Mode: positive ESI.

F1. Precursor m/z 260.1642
[83.874,7]
[104.049,7] C7H6N+ (C9H16O2 lost)
[109.079,8]
[126.023,6]
[130.066,13]
[135.062,8]
[136.087,7]
[137.093,8]
[146.060,23] C9H8NO+ (C7H14O lost)
[147.068,57]
[148.067,7]
[148.098,6]
[160.098,6]
[162.051,7]
[170.062,6]
[174.058,9]
[175.063,100]
[176.068,36]
[176.096,9]
[184.071,7]
[184.102,7]
[186.064,6]
[188.071,32] C11H10NO2+ (C5H12 lost)
[188.134,9]
[189.080,20]
[202.118,8]
[213.139,7]
[260.164,54] precursor
-> [M+H]+ of C16H21NO2; probably 2-heptyl-3-hydroxy-4(1H)-Quinolone, CCCCCCCc1nc2ccccc2c(O)c1O or a near isomer. Class: Quinolines and derivatives. (p = 0.74). Elutes at 12.7 min.
Candidates for C16H21NO2 [M+H]+, with the chance of each: 2-heptyl-3-hydroxy-4(1H)-Quinolone, CCCCCCCc1nc2ccccc2c(O)c1O (0.43); something else (0.57)

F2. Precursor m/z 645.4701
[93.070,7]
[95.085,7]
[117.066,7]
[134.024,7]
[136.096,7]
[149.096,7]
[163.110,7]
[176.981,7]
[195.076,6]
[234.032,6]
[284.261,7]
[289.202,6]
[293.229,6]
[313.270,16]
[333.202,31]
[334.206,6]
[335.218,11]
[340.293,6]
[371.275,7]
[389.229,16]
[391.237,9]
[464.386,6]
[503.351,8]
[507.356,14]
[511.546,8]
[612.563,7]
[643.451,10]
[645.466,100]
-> Low-mass fragments fit 136.096 C5H14NO3+, 93.070 C7H9+. Elutes at 10.6 min.

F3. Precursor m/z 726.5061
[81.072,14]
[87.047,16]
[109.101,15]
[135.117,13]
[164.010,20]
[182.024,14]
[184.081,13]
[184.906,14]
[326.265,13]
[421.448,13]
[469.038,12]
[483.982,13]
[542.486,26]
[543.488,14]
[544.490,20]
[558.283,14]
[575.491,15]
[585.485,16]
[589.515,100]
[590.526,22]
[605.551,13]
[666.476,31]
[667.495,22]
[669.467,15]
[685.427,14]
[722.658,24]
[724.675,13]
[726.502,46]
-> Losses from the precursor: C2H8NO4P to 585.485. Low-mass fragments fit 135.117 C10H15+, 109.101 C8H13+. Elutes at 10.3 min.

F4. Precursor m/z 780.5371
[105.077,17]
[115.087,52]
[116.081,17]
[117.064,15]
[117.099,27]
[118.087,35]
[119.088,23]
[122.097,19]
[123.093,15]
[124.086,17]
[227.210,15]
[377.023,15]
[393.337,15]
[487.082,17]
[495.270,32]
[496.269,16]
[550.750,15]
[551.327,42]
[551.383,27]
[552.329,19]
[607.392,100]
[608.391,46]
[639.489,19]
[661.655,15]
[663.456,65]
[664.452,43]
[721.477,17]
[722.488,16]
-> Low-mass fragments fit 122.097 C8H12N+, 118.087 C5H12NO2+, 115.087 C5H11N2O+. Elutes at 13.0 min.

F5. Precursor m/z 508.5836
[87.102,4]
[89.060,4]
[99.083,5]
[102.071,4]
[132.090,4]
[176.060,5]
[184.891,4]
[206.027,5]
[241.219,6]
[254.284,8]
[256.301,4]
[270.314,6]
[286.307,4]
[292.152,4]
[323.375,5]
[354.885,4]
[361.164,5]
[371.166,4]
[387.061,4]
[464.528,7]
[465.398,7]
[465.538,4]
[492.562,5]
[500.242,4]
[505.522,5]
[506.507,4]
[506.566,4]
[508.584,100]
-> Best ion formula, uncertain: C35H74N+. A better scan would help confirm this. Elutes at 12.1 min.

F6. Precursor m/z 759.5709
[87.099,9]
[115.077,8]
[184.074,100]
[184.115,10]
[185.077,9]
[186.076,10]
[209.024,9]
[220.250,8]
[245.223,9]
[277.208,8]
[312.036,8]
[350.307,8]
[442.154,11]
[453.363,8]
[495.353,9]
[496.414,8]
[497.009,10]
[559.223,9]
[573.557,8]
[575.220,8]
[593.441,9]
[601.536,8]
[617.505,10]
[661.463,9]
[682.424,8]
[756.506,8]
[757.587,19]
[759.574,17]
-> Tentatively the lipid PC 34:2 (C42H80NO8P, [M+H]+). The selected precursor is its M+1 isotope peak. (p = 0.69). Elutes at 12.0 min.

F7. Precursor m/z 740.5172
[120.967,62] C2H2O4P+
[133.087,14]
[164.008,100]
[165.112,15] C7H17O4+
[165.166,16]
[170.035,13]
[178.131,14]
[184.077,19]
[200.958,14]
[233.030,14]
[233.139,14] C11H21O5+
[311.267,13]
[415.218,14]
[441.200,15] C22H34O7P+
[555.533,16] C35H71O4+ (C6H4NO4P lost)
[575.501,29] C37H67O4+ (C4H8NO4P lost)
[577.522,38]
[578.508,19]
[597.486,24]
[598.486,25]
[599.503,31] C39H67O4+ (C2H8NO4P lost)
[603.533,13] C39H71O4+ (C2H4NO4P lost)
[617.531,16]
[697.479,14] C39H70O8P+ (C2H5N lost)
[698.474,20] C38H69NO8P+ (C3H6 lost)
[736.509,14]
[738.509,30]
[740.525,30] precursor
-> Best ion formula, uncertain: C41H75NO8P+. A better scan would help confirm this. (p = 0.79). Elutes at 13.1 min.

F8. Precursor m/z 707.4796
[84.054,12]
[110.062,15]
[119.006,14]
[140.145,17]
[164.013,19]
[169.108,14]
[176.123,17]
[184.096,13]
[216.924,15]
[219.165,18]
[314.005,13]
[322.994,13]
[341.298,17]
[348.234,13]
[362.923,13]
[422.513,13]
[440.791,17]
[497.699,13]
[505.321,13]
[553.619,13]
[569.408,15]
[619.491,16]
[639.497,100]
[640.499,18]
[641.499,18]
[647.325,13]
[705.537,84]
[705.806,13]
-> Low-mass fragments fit 84.054 C3H6N3+. Elutes at 12.6 min.

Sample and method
Species named by the depositors: Homo sapiens
Instrument: maXis
Preparation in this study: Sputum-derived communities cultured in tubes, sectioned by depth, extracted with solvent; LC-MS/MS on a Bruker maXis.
Treatment: untreated
Material: sputum culture section
Title: 3D WinCF Tubes
